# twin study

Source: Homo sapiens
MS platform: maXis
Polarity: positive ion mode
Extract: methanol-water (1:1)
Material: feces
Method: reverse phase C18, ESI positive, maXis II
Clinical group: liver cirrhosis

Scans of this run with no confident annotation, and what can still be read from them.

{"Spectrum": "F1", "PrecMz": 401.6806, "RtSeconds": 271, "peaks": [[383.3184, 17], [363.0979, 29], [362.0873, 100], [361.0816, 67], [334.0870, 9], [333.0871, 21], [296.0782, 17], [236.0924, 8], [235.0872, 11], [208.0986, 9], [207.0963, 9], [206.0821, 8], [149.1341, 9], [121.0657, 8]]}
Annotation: No annotation.

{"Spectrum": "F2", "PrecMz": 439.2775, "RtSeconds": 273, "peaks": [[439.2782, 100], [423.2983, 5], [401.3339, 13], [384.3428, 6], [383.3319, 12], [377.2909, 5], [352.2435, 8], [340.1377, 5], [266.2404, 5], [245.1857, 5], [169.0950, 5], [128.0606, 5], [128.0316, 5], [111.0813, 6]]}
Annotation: The ion is C21H40N2NaO6+. Another ion of the same compound would help confirm this.

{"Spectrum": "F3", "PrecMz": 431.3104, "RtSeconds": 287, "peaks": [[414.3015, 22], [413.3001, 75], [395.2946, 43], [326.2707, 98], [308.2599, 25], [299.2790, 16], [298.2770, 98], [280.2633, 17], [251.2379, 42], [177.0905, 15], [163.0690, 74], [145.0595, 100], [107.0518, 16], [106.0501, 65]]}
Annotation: Best ion formula, uncertain: C22H43N2O6+. A better scan would help confirm this.

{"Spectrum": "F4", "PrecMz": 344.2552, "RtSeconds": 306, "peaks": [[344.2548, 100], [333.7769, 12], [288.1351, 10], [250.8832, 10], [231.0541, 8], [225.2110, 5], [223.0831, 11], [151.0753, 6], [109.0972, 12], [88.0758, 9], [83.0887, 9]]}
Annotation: The ion is C20H35NNaO2+. Another ion of the same compound would help confirm this.

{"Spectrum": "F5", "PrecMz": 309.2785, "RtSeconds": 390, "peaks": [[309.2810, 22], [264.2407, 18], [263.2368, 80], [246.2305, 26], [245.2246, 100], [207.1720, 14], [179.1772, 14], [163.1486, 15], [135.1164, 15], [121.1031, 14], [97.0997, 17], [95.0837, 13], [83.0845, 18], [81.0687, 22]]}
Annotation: The ion is C20H37O2+. A better scan would help confirm this.

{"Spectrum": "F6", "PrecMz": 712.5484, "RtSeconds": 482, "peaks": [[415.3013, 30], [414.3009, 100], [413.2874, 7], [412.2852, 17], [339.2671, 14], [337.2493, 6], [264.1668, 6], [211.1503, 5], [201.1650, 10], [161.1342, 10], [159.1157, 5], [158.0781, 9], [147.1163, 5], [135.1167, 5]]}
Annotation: The ion is C44H74NO6+. A better scan would help confirm this.

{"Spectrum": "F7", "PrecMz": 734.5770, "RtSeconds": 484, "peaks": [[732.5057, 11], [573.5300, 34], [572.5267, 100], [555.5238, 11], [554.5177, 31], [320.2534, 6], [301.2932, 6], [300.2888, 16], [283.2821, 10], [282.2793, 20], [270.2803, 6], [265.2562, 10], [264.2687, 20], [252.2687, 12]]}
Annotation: Best ion formula, uncertain: C40H80NO10+. A better scan would help confirm this.

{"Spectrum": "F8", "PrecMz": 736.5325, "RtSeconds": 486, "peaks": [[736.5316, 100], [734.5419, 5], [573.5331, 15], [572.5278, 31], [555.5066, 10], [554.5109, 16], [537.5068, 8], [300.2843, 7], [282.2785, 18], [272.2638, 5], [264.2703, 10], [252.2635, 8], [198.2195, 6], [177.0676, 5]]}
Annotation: Best ion formula, uncertain: C40H75NNaO9+.

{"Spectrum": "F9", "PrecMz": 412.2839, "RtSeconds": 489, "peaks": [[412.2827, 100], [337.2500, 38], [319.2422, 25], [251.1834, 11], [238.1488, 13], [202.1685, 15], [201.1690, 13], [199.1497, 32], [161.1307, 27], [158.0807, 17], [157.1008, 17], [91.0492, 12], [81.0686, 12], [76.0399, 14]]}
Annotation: Likely formula C26H37NO3 ([M+H]+, ion C26H38NO3+).

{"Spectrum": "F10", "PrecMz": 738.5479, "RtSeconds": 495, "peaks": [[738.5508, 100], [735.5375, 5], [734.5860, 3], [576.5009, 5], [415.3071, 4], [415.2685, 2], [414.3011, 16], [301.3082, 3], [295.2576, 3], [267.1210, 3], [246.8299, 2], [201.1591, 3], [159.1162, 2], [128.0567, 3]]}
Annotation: Fragments with one fitting formula: 159.1162 C12H15+.

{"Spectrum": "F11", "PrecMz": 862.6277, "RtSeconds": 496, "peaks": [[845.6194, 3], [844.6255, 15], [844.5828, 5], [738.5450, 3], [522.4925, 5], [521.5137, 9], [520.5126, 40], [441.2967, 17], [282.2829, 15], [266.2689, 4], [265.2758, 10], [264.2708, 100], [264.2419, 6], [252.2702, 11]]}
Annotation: The ion is C46H88NO13+. A better scan would help confirm this.

{"Spectrum": "F12", "PrecMz": 688.5518, "RtSeconds": 507, "peaks": [[415.3064, 69, "C26H41NO3+•"], [414.2995, 100, "C26H40NO3+"], [339.2631, 17], [321.2584, 14], [203.1713, 10], [203.1454, 15], [202.1634, 10], [201.1603, 12], [175.1438, 9], [161.1313, 11, "C12H17+"], [158.0856, 13], [149.1309, 10, "C11H17+"], [133.1026, 18], [76.0367, 12]]}
Annotation: Best ion formula, uncertain: C42H74NO6+.

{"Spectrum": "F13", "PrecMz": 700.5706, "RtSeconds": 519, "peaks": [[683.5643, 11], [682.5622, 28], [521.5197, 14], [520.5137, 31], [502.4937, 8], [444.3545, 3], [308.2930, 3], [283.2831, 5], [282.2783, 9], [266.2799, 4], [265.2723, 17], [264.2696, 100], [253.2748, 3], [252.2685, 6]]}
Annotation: Best ion formula, uncertain: C40H78NO8+. Another ion of the same compound would help confirm this.

{"Spectrum": "F14", "PrecMz": 736.5490, "RtSeconds": 529, "peaks": [[736.5479, 100, "C46H74NO6+ precursor"], [734.5741, 2], [565.5056, 4], [455.2950, 10], [455.2640, 2], [454.2932, 35, "C28H40NO4+"], [436.2831, 6, "C28H38NO3+"], [415.3081, 4], [383.1784, 2], [191.1530, 2], [181.0873, 2], [161.1260, 2], [157.0850, 2, "C8H13O3+"], [123.0489, 2]]}
Annotation: Best ion formula, uncertain: C46H74NO6+. A better scan would help confirm this.

{"Spectrum": "F15", "PrecMz": 694.5378, "RtSeconds": 535, "peaks": [[415.3052, 21, "C26H41NO3+•"], [414.2987, 100, "C26H40NO3+"], [339.2677, 27, "C24H35O+"], [321.2637, 12, "C20H35NO2+•"], [252.1625, 7], [215.1802, 5], [203.1380, 6], [185.1329, 5], [177.1250, 6], [175.1453, 7], [161.1326, 19, "C12H17+"], [158.0811, 7, "C7H12NO3+"], [121.0988, 7], [119.0825, 5]]}
Annotation: Best ion formula, uncertain: C44H72NO5+. A better scan would help confirm this.
